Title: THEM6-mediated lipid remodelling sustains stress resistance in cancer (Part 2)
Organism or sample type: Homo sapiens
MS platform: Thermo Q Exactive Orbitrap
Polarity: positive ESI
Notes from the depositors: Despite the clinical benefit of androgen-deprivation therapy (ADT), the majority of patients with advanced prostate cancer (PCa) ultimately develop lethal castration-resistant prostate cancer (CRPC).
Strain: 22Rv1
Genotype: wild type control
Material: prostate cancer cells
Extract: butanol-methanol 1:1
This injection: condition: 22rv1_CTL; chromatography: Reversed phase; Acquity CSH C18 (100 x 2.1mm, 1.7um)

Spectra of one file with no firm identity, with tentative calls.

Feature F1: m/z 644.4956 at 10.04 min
strong (>30%): 89.0599 [C4H9O2+] 133.0860 [C6H13O3+] 459.2770
medium (5-30%): 61.9667 81.9742 177.1123 [C8H17O4+] 221.1384 [C10H21O5+] 225.7488 264.2695 [C18H34N+] 351.0395 504.9296
Annotation: C32H70NO11+; most likely C32H66O11 as [M+NH4]+. No structure assigned. Class: Organooxygen compounds. Confidence 0.86.
Structure candidates for C32H66O11 [M+NH4]+, most likely first: CCCCCCCCCCCCOCCOCCOCCOCCOCCOCCOCCOCCOCCOCCO 0.37; CC(C)CC(C)CC(CC(C)C)OCCOCCOCCOCCOCCOCCOCCOCCOCCOCCO 0.06; CCCCCCCCCCC(C)OCCOCCOCCOCCOCCOCCOCCOCCOCCOCCO (in silico) 0.04; other 0.53

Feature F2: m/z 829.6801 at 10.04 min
strong (>30%): 184.0735 [C5H15NO4P+]
Annotation: Ion formula probably C47H94N2O7P+. Confidence 0.64.

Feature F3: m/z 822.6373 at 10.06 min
strong (>30%): 184.0735 [C5H15NO4P+]
weak (<5%): 124.7184 294.3231 410.9774
Annotation: C48H89NO7P+; most likely C48H88NO7P as [M+H]+. No structure assigned. Class: Glycerophospholipids. Confidence 0.89.

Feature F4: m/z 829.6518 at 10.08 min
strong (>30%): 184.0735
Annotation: Ion formula probably C47H91NO8P+.

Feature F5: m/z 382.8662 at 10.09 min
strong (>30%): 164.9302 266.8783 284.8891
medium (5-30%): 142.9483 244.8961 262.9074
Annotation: Reads as inorganic or metal-containing ion. Confidence 0.80.

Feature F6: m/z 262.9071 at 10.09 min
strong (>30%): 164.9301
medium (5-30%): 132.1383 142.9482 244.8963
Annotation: Reads as inorganic or metal-containing ion. Confidence 0.80.

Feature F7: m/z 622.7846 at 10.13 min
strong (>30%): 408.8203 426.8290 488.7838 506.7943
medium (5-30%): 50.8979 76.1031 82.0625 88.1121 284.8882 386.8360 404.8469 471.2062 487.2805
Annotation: Reads as inorganic or metal-containing ion. Confidence 0.80.

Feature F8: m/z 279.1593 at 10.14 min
strong (>30%): 149.0235 [C8H5O3+ loss of C8H18O]
Annotation: C16H23O4+; most likely C16H22O4 as [M+H]+. No structure assigned. Class: Benzene and substituted derivatives. Confidence 0.77.
Structure candidates for C16H22O4 [M+H]+, most likely first: Dibutyl phthalate, CCCCOC(=O)c1ccccc1C(=O)OCCCC 0.47; Octyl hydrogen phthalate, CCCCCCCCOC(=O)c1ccccc1C(=O)O 0.12; Diisobutyl phthalate, CC(C)COC(=O)c1ccccc1C(=O)OCC(C)C 0.06; Butyl isobutyl phthalate, CCCCOC(=O)c1ccccc1C(=O)OCC(C)C 0.05; other 0.30

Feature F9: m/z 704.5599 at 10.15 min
strong (>30%): 313.2739 [C19H37O3+]
medium (5-30%): 392.2917 [C20H43NO4P+]
weak (<5%): 71.0857 [C5H11+]
Annotation: A weak lead: PE O-34:1, C39H78NO7P, [M+H]+. Confidence 0.50.

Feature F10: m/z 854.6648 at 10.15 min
strong (>30%): 184.0731 [C5H15NO4P+]
medium (5-30%): 84.0212 121.8364 505.4118 542.5099 810.1362
Annotation: Ion formula probably C49H93NO8P+. Class: Glycerophospholipids. Confidence 0.85.

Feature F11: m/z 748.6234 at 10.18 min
strong (>30%): 184.0735 [C5H15NO4P+]
Annotation: Likely the lipid PC O-34:0 (C42H86NO7P, [M+H]+). Confidence 0.84.

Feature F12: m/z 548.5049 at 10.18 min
strong (>30%): 107.0492 [C7H7O+] 149.0598 [C9H9O2+] 167.0705 [C9H11O3+]
medium (5-30%): 419.3529 [C27H47O3+ loss of C8H19N]
Annotation: Likely Irganox 1076, CCCCCCCCCCCCCCCCCCOC(=O)CCc1cc(C(C)(C)C)c(O)c(C(C)(C)C)c1 or a close isomer (C35H62O3, [M+NH4]+). Class: Fatty Acyls. Confidence 0.82.
Structure candidates for C35H62O3 [M+NH4]+, most likely first: Irganox 1076, CCCCCCCCCCCCCCCCCCOC(=O)CCc1cc(C(C)(C)C)c(O)c(C(C)(C)C)c1 0.82; other 0.18

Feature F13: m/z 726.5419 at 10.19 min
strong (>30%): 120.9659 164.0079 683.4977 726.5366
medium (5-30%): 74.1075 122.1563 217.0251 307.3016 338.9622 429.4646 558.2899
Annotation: The ion is C39H78NNaO7P+. This ion alone may not settle the call.

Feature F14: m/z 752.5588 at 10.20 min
strong (>30%): 88.1122 [C5H14N+] 120.9661 164.0085 [C2H8NNaO4P+] 709.5158 [C39H75NaO7P+ loss of C2H5N] 752.5562 [C41H80NNaO7P+ (precursor)]
medium (5-30%): 97.0650 [C6H9O+] 97.1009 [C7H13+] 121.1006 [C9H13+] 135.1172 [C10H15+] 307.2998 [C21H39O+] 441.2356 589.5564 611.5335 732.6918
weak (<5%): 81.0703 [C6H9+] 122.0799 145.9973 [C2H6NNaO3P+] 545.3232 629.5469 [C39H74NaO4+ loss of C2H6NO3P] 705.0752
Annotation: Likely the lipid PE O-36:2 (C41H80NO7P, [M+Na]+). This ion alone may not settle the call. Confidence 0.86.

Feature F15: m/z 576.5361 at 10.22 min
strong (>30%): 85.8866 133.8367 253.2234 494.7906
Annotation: Reads as inorganic or metal-containing ion. Confidence 0.65.

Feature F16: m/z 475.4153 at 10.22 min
strong (>30%): 107.0493 [C7H7O+] 149.0599 [C9H9O2+]
medium (5-30%): 163.1123 [C11H15O+] 167.0706 [C9H11O3+] 376.8484
Annotation: Likely octadecyl 3-(3-tert-butyl-4-hydroxyphenyl)propanoate, CCCCCCCCCCCCCCCCCCOC(=O)CCc1ccc(O)c(C(C)(C)C)c1 or a close isomer (C31H54O3, [M+H]+). Class: Fatty Acyls. Confidence 0.71.
Structure candidates for C31H54O3 [M+H]+, most likely first: octadecyl 3-(3-tert-butyl-4-hydroxyphenyl)propanoate, CCCCCCCCCCCCCCCCCCOC(=O)CCc1ccc(O)c(C(C)(C)C)c1 0.71; tetradecyl 3-(3,5-ditert-butyl-4-hydroxyphenyl)propanoate, CCCCCCCCCCCCCCOC(=O)CCc1cc(C(C)(C)C)c(O)c(C(C)(C)C)c1 0.04; other 0.25

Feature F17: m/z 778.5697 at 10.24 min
strong (>30%): 116.1435 [C7H18N+] 164.0085 [C2H8NNaO4P+] 735.5258
medium (5-30%): 92.0314 120.9665 162.9530 230.2358 250.2531 [C17H32N+] 264.2691 [C18H34N+] 361.3092 413.2700 [C26H37O4+] 450.2938 [C20H46NNaO6P+] 578.3279 592.9316 621.4510 778.5670 [C43H82NNaO7P+ (precursor)]
Annotation: A weak lead: PE O-38:3, C43H82NO7P, [M+Na]+. This ion alone may not settle the call. Confidence 0.62.

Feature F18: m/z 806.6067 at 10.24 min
strong (>30%): 91.3668 361.2727 [C23H37O3+] 446.3388 [C24H49NO4P+]
medium (5-30%): 65.3526 129.2334 137.2757 364.2171 [C21H33O3P+•]
Annotation: Ion formula probably C47H85NO7P+. Class: Glycerophospholipids. Confidence 0.81.

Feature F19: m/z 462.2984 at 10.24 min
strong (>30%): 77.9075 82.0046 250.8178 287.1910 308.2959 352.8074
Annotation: Ion formula probably C23H45NO6P+. Much of the strong signal is not assigned to this ion.

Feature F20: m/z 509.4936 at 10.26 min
strong (>30%): 57.0338 [C3H5O+] 57.0703 [C4H9+] 71.0859 [C5H11+] 85.1012 [C6H13+] 509.4915 [C33H65O3+ (precursor)]
medium (5-30%): 50.9273 103.1186 125.0528 231.1620 297.8405 420.8745
Annotation: Ion formula probably C33H65O3+. Confidence 0.80.

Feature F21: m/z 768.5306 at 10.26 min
strong (>30%): 179.9828 [C2H8KNO4P+] 377.3048 [C24H41O3+] 391.3217 [C25H43O3+]
medium (5-30%): 88.1122 [C5H14N+] 152.0863 239.2583 373.6738 392.2895 768.5390 [C41H80KNO7P+ (precursor)]
Annotation: Likely the lipid PE O-36:2 (C41H80NO7P, [M+K]+). This ion alone may not settle the call. Confidence 0.82.

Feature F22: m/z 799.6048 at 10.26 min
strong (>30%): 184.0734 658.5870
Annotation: The ion is C45H85NO8P+. Class: Glycerophospholipids. What was isolated is the M+1 isotope of that ion. Confidence 0.91.
